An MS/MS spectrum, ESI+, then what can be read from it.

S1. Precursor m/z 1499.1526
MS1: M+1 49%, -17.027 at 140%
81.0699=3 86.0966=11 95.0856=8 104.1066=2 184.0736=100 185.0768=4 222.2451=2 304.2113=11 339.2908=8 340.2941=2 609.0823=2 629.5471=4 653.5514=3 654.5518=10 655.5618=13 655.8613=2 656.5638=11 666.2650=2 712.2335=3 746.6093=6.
Low-mass fragments fit 95.0856 C7H11+, 86.0966 C5H12N+. Observed at 5.9 min. CE 30.

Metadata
Organism: Homo sapiens
Instrument: Thermo Q Exactive HF hybrid Orbitrap
Mass range: highmz
Time: 12 days
Genotype: HADHA mutant
Treatment: fatty acid supplementation
Material: iPSC-derived cardiomyocytes
Method: reversed phase C18, positive mode
Project: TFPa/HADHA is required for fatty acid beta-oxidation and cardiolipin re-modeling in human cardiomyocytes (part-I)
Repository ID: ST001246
